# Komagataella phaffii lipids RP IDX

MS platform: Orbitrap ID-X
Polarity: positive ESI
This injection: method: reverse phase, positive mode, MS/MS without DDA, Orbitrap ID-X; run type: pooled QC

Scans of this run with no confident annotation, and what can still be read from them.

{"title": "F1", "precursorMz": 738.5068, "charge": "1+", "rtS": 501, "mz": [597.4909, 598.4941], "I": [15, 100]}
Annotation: Likely formula C41H72NO8P ([M+H]+, ion C41H73NO8P+). Class: Glycerophospholipids.
Fragment ions: m/z 598.4941 C35H69NO4P+

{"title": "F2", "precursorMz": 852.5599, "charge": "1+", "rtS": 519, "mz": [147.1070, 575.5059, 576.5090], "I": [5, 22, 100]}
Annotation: Tentative composition C43H83NO13P+.
Fragment ions: m/z 575.5059 C40H65NO+•; m/z 576.5090 C33H71NO4P+

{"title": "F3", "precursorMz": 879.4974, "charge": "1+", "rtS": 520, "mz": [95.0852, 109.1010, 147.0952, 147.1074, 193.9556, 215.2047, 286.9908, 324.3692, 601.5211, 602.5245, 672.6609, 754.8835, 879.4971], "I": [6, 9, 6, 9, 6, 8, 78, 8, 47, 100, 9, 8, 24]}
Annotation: Low-mass fragments fit 109.1010 C8H13+, 95.0852 C7H11+.

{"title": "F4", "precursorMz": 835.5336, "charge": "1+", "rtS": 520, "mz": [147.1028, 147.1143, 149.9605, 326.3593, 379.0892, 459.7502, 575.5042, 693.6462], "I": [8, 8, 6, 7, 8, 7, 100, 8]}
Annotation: Tentative composition C43H80O13P+.

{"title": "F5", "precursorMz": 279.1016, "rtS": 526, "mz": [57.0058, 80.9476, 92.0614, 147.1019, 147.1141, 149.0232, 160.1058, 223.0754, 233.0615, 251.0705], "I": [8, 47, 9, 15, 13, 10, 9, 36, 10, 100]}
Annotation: Tentative composition C18H15O3+.
Fragment ions: m/z 149.0232 C8H5O3+; m/z 223.0754 C15H11O2+ loss of C3H4O; m/z 251.0705 C16H11O3+ loss of C2H4

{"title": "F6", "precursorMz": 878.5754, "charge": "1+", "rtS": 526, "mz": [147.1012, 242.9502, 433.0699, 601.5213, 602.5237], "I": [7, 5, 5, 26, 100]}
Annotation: Tentative composition C45H85NO13P+. A better scan would help confirm this.

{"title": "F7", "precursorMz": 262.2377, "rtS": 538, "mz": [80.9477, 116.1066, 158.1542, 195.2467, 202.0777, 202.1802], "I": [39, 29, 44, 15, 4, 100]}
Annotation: Likely formula C14H31NO3 ([M+H]+, ion C14H32NO3+).
Fragment ions: m/z 116.1066 C6H14NO+; m/z 158.1542 C9H20NO+; m/z 202.1802 C11H24NO2+ loss of C3H8O
Ranked candidates for C14H31NO3 [M+H]+: 2-ethoxy-N,N-bis(2-propan-2-yloxyethyl)ethanamine, CCOCCN(CCOC(C)C)CCOC(C)C 9%; CCCOCCN(CCOCC)CCOCCC (in silico) 8%; other 83%

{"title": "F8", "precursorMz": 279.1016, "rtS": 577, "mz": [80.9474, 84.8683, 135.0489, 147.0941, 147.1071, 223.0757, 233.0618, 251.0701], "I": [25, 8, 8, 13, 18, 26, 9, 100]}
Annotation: Tentative composition C18H15O3+.
Fragment ions: m/z 223.0757 C15H11O2+ loss of C3H4O; m/z 251.0701 C16H11O3+ loss of C2H4

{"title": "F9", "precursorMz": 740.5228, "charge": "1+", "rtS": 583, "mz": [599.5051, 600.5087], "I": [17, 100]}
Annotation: Composition C41H75NO8P+; not identified further. Class: Glycerophospholipids.
Fragment ions: m/z 600.5087 C35H71NO4P+

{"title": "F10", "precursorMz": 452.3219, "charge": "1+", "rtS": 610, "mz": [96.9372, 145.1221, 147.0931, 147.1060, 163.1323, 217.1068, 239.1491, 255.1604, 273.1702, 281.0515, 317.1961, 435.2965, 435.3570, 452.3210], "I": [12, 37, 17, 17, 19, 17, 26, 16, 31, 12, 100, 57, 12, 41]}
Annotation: Tentative composition C22H46NO8+. Much of the strong signal is not assigned to this ion.

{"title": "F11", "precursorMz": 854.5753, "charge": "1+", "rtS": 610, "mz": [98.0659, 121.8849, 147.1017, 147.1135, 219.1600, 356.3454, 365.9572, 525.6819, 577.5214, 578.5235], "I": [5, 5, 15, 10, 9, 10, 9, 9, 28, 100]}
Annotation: Tentative composition C43H85NO13P+.

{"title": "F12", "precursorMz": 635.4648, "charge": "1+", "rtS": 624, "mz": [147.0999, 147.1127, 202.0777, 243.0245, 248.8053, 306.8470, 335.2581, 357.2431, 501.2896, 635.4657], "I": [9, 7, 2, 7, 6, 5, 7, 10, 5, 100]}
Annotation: Tentative composition C39H64NaO5+. This ion alone may not settle the call.

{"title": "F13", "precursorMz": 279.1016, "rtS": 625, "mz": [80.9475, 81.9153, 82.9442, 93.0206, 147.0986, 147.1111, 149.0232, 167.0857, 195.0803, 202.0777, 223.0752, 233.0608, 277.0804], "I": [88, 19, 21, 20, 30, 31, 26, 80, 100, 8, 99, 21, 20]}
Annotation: Tentative composition C18H15O3+. This spectrum alone may not be enough to confirm it.
Fragment ions: m/z 149.0232 C8H5O3+; m/z 167.0857 C13H11+; m/z 195.0803 C14H11O+ loss of C4H4O2; m/z 223.0752 C15H11O2+ loss of C3H4O
Ranked candidates for C18H14O3 [M+H]+: 2-ethoxy-3-phenylnaphthalene-1,4-dione, CCOC1=C(c2ccccc2)C(=O)c2ccccc2C1=O 23%; other 77%

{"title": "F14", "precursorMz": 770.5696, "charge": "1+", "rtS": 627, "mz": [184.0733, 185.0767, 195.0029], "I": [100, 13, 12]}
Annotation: Tentative composition C43H81NO8P+.
Fragment ions: m/z 184.0733 C5H15NO4P+

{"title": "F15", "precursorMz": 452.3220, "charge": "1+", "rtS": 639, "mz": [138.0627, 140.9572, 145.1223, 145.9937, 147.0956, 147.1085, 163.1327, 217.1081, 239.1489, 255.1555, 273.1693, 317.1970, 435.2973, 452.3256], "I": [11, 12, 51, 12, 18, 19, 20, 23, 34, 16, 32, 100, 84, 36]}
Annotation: Composition C22H46NO8+; not identified further. A better scan would help confirm this.

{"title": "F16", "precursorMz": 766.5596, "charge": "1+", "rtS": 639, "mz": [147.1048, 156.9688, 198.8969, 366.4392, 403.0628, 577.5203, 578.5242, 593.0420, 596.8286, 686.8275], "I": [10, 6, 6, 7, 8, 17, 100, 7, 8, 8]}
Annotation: Likely formula C40H77O10P ([M+NH4]+, ion C40H81NO10P+). A better scan would help confirm this.

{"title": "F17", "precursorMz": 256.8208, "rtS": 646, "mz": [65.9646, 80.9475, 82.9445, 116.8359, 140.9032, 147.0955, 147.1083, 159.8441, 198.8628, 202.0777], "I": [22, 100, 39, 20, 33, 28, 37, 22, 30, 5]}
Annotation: Likely inorganic or metal-containing ion.

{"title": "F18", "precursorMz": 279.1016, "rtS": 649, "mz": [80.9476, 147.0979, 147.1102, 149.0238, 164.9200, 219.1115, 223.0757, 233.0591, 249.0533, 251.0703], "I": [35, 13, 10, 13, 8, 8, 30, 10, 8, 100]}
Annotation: Tentative composition C18H15O3+.
Fragment ions: m/z 149.0238 C8H5O3+; m/z 223.0757 C15H11O2+ loss of C3H4O; m/z 233.0591 C16H9O2+ loss of C2H6O; m/z 249.0533 C16H9O3+ loss of C2H6; m/z 251.0703 C16H11O3+ loss of C2H4

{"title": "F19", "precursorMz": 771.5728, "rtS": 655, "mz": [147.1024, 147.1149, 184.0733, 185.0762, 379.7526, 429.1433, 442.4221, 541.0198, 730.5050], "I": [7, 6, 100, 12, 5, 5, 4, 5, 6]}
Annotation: Tentative composition C43H81NO8P+. The selected precursor is its M+1 isotope peak.

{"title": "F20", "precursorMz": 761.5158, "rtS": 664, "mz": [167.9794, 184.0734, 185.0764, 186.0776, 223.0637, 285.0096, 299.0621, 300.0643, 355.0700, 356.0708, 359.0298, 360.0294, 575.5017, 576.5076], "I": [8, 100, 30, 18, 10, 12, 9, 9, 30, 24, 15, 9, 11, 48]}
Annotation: Composition C40H75NO10P+; not identified further. The selected precursor is its M+1 isotope peak.

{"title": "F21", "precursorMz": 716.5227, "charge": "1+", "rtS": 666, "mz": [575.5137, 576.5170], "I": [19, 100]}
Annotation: Tentative composition C39H75NO8P+.

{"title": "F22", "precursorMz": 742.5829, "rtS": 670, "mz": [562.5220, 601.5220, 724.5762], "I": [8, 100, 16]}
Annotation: Tentative composition C42H80NO9+. A better scan would help confirm this.

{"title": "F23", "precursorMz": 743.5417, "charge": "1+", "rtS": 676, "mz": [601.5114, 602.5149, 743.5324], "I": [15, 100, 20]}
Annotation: Probably PE 36:3, C41H76NO8P, as [M+H]+. The selected precursor is its M+1 isotope peak.

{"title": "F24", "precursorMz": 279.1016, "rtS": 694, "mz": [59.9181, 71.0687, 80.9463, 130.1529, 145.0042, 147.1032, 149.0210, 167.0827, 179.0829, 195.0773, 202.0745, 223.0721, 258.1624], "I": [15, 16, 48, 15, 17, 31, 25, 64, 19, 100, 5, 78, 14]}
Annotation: Tentative composition C18H15O3+. This spectrum alone may not be enough to confirm it. Much of the strong signal is not assigned to this ion.

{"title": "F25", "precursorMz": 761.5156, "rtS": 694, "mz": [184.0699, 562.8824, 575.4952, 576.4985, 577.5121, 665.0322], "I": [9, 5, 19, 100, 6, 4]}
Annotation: Probably PS 34:2, C40H74NO10P, as [M+H]+. The selected precursor is its M+1 isotope peak.

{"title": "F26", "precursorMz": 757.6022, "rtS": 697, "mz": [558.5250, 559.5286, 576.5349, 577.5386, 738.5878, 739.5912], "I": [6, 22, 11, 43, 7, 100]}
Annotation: Composition C43H82NO9+; not identified further. The selected precursor is its M+1 isotope peak.

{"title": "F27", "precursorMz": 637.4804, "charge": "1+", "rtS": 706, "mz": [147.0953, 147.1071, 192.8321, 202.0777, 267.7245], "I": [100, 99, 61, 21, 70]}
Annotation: Tentative composition C39H66NaO5+. This ion alone may not settle the call. Much of the strong signal is not assigned to this ion.

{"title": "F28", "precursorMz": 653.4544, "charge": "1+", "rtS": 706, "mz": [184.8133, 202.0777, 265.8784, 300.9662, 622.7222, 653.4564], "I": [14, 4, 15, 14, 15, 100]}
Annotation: Composition C39H66KO5+; not identified further. This ion alone may not settle the call.

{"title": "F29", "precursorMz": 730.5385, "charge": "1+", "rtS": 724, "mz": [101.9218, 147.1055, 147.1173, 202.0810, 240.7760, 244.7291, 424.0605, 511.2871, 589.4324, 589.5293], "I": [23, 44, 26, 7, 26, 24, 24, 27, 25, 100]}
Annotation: Tentative composition C40H77NO8P+. A better scan would help confirm this.
